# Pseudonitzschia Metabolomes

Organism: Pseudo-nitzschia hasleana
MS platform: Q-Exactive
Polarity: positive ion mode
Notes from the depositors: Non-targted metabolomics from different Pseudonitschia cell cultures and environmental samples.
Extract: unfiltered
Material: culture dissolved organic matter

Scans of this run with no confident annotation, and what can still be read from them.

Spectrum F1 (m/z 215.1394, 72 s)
116.071:100[C5H10NO2+ loss of C5H9NO] 215.140:12[C10H19N2O3+ precursor] 173.092:2
Identity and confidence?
C10H19N2O3+; most likely C10H18N2O3 as [M+H]+. No structure assigned. Likely class: Carboxylic acids and derivatives.

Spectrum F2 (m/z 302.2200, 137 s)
102.091:100[C5H12NO+] 123.117:28[C9H15+ loss of C4H13N5O3] 302.218:13[C13H28N5O3+ precursor] 285.192:9[C13H25N4O3+ loss of NH3] 81.070:7[C6H9+] 112.087:5[C5H10N3+ loss of C8H18N2O3] 84.081:5[C5H10N+] 128.107:4 243.171:4 242.186:3 86.097:2 157.109:2
Identity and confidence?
Best ion formula, uncertain: C13H28N5O3+. A better scan would help confirm this.

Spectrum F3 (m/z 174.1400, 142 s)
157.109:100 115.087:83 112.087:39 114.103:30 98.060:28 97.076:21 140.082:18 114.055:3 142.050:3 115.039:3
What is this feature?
No annotation.

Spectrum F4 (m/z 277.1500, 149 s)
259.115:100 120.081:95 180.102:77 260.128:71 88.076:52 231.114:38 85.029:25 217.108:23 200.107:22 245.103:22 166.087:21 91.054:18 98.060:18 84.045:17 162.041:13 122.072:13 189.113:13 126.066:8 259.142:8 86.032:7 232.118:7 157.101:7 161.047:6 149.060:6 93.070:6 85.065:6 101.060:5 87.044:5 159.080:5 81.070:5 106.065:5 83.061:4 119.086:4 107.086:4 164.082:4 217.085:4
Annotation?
Low-mass fragments fit 126.066 C5H8N3O+, 120.081 C8H10N+, 98.060 C5H8NO+, 88.076 C4H10NO+, 84.045 C4H6NO+.

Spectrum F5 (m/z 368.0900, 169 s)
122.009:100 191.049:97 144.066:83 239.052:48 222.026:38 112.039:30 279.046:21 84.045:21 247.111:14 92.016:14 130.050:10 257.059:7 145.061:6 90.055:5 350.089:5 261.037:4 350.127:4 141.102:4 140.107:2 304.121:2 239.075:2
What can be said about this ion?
Low-mass fragments fit 145.061 C5H9N2O3+, 144.066 C6H10NO3+, 130.050 C5H8NO3+, 112.039 C5H6NO2+, 90.055 C3H8NO2+, 84.045 C4H6NO+.

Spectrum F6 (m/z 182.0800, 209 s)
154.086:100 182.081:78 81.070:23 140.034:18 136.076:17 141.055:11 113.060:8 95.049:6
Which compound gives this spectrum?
Precursor loses C3H6 to 140.034. Low-mass fragments fit 154.086 C8H12NO2+, 141.055 C7H9O3+, 140.034 C6H6NO3+, 136.076 C8H10NO+, 113.060 C6H9O2+, 95.049 C6H7O+, 81.070 C6H9+.

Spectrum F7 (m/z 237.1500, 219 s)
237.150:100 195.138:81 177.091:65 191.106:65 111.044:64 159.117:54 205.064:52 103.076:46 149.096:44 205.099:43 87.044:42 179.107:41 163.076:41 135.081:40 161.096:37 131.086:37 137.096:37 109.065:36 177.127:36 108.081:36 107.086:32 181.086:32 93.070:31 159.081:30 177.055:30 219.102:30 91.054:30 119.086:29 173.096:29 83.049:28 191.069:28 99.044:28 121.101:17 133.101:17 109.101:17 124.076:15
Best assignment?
Precursor loses C4H8 to 181.086. Low-mass fragments fit 159.117 C12H15+, 149.096 C10H13O+, 137.096 C9H13O+, 135.081 C9H11O+, 133.101 C10H13+, 131.086 C10H11+, 121.101 C9H13+, 119.086 C9H11+, 111.044 C6H7O2+, 109.101 C8H13+, 109.065 C7H9O+, 107.086 C8H11+, 103.076 C5H11O2+, 99.044 C5H7O2+, 93.070 C7H9+, 91.054 C7H7+, 87.044 C4H7O2+, 83.049 C5H7O+.

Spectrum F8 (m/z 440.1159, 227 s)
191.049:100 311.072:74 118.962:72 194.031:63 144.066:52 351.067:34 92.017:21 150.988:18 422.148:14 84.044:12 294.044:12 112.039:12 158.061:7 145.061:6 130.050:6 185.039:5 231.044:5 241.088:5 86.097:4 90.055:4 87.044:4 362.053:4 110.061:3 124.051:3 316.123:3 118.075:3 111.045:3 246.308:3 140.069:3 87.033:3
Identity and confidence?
Tentative formulas, best first: C15H26N3O8S2+ (score 0.37, explains 96%). Precursor loses C5H7NO3 to 311.072. Low-mass fragments fit 145.061 C5H9N2O3+, 144.066 C6H10NO3+, 130.050 C5H8NO3+, 112.039 C5H6NO2+, 84.044 C4H6NO+.

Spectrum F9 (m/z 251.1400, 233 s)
180.102:100[C10H14NO2+ loss of C3H5NO] 120.081:86[C8H10N+ loss of C5H9NO3] 164.082:16 117.055:14[C5H9O3+ loss of C8H10N2] 127.075:8[C7H11O2+ loss of C6H8N2O] 191.119:7 163.076:6[C10H11O2+ loss of C3H8N2O] 251.142:5[C13H19N2O3+ precursor] 87.044:5[C4H7O2+ loss of C9H12N2O] 205.083:5 121.065:4[C8H9O+ loss of C5H10N2O2] 91.054:4 101.060:3 233.044:3 215.033:3 187.112:3 233.118:3 123.080:2 131.049:2 206.092:2 219.112:2 107.086:2
What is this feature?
Tentatively COC(=O)C(Cc1ccccc1)NC(=O)C(C)N or a related isomer (C13H18N2O3, [M+H]+).
Possible structures for C13H18N2O3 [M+H]+ (probability): 61% COC(=O)C(Cc1ccccc1)NC(=O)C(C)N | 39% other

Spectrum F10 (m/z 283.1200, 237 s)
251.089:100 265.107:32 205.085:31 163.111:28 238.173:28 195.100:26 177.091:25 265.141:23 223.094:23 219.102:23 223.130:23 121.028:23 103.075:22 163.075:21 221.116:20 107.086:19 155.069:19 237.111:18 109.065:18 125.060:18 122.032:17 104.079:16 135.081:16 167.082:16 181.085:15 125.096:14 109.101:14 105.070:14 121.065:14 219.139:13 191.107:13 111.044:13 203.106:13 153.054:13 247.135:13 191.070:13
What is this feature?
Low-mass fragments fit 167.082 C8H11N2O2+, 135.081 C9H11O+, 125.096 C8H13O+, 125.060 C7H9O2+, 121.065 C8H9O+, 111.044 C6H7O2+, 109.101 C8H13+, 109.065 C7H9O+, 107.086 C8H11+, 105.070 C8H9+, 103.075 C5H11O2+.

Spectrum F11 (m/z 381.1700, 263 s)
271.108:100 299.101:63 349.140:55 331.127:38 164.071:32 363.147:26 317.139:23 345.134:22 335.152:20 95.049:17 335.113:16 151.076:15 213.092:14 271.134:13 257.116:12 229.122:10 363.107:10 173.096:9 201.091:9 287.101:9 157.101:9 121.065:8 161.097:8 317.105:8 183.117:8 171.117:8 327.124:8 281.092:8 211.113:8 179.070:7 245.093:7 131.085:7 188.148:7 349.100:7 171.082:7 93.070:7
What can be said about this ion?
Low-mass fragments fit 171.117 C13H15+, 157.101 C12H13+, 131.085 C10H11+, 121.065 C8H9O+, 95.049 C6H7O+, 93.070 C7H9+.

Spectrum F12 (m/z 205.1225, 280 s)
205.121:100[C13H17O2+ precursor] 188.071:57 146.060:45 163.112:35[C11H15O+ loss of C2H2O] 145.101:33[C11H13+ loss of C2H4O2] 163.076:25[C10H11O2+ loss of C3H6] 85.029:24[C4H5O2+ loss of C9H12] 159.117:24[C12H15+ loss of CH2O2] 131.086:22[C10H11+ loss of C3H6O2] 187.112:20[C13H15O+ loss of H2O] 149.060:20[C9H9O2+ loss of C4H8] 138.063:19 107.086:18[C8H11+ loss of C5H6O2] 123.044:18[C7H7O2+ loss of C6H10] 159.081:16[C11H11O+ loss of C2H6O] 95.049:14[C6H7O+ loss of C7H10O] 113.060:13[C6H9O2+ loss of C7H8] 131.070:13 137.060:13[C8H9O2+ loss of C5H8] 105.070:12[C8H9+ loss of C5H8O2] 121.101:12[C9H13+ loss of C4H4O2] 147.081:12[C10H11O+ loss of C3H6O] 117.070:11[C9H9+ loss of C4H8O2] 91.054:11[C7H7+ loss of C6H10O2] 85.065:10[C5H9O+ loss of C8H8O] 141.056:10 161.096:9[C11H13O+ loss of C2H4O] 177.092:9[C11H13O2+ loss of C2H4] 81.070:9[C6H9+ loss of C7H8O2] 119.086:9[C9H11+ loss of C4H6O2] 144.081:9 121.065:9[C8H9O+ loss of C5H8O] 93.070:8[C7H9+ loss of C6H8O2] 125.060:8[C7H9O2+ loss of C6H8] 187.075:8 95.085:8[C7H11+ loss of C6H6O2]
Best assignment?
The ion is C13H17O2+.
Possible structures for C13H16O2 [M+H]+ (probability): 11% CC=CC=CC=CC=CC(O)=CC(C)=O (in silico) | 89% other

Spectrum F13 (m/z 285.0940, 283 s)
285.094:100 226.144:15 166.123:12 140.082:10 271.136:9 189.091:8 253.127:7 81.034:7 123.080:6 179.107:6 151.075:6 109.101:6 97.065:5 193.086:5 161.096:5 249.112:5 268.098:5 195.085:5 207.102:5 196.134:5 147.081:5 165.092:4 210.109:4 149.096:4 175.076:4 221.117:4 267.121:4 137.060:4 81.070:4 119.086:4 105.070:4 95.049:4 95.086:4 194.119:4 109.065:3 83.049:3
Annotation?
Low-mass fragments fit 140.082 C6H10N3O+, 123.080 C8H11O+, 119.086 C9H11+, 109.065 C7H9O+, 105.070 C8H9+, 97.065 C6H9O+, 95.086 C7H11+, 95.049 C6H7O+, 83.049 C5H7O+, 81.070 C6H9+, 81.034 C5H5O+.

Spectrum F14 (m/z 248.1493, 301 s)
83.086:100[C6H11+ loss of C5H11NO5] 171.102:56[C9H15O3+ loss of C2H7NO2] 160.087:53 125.096:24[C8H13O+ loss of C3H9NO4] 220.108:23 199.097:16[C10H15O4+ loss of CH7NO] 151.112:16[C10H15O+ loss of CH7NO4] 111.044:15[C6H7O2+ loss of C5H15NO3] 153.091:14[C9H13O2+ loss of C2H9NO3] 107.085:13[C8H11+ loss of C3H11NO5] 111.081:9[C7H11O+ loss of C4H11NO4] 171.117:9 231.120:9 188.107:8 216.139:8 135.080:7[C9H11O+ loss of C2H11NO4] 124.076:7[C7H10NO+ loss of C4H12O4] 143.107:6[C8H15O2+ loss of C3H7NO3] 195.102:6[C11H15O3+ loss of 2 H2O + NH3] 163.076:6[C10H11O2+ loss of CH11NO3] 201.115:6 127.075:5[C7H11O2+ loss of C4H11NO3] 140.071:5 199.113:5 148.059:5 181.086:5[C10H13O3+ loss of CH9NO2] 147.055:3 231.142:3 101.060:3 230.119:3 119.085:2 213.113:2 173.133:2 203.127:2 174.091:2 93.070:2
Which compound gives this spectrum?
Best ion formula, uncertain: C11H22NO5+.

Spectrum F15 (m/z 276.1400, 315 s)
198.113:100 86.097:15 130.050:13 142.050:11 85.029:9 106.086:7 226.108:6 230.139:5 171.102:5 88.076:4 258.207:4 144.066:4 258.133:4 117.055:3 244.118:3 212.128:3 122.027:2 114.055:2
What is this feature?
Low-mass fragments fit 106.086 C4H12NO2+, 86.097 C5H12N+.

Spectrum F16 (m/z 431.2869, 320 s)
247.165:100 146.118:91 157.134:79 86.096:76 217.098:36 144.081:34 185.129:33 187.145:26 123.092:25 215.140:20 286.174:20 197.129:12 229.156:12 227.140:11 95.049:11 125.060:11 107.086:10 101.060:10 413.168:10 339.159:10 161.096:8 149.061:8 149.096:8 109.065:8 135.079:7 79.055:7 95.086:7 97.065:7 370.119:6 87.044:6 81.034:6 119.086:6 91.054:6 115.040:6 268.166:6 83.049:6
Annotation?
Low-mass fragments fit 157.134 C8H17N2O+, 146.118 C7H16NO2+, 144.081 C10H10N+, 125.060 C7H9O2+, 123.092 C7H11N2+, 119.086 C9H11+, 109.065 C7H9O+, 107.086 C8H11+, 101.060 C5H9O2+, 97.065 C6H9O+, 95.086 C7H11+, 95.049 C6H7O+, 91.054 C7H7+, 87.044 C4H7O2+, 86.096 C5H12N+, 83.049 C5H7O+, 81.034 C5H5O+, 79.055 C6H7+.
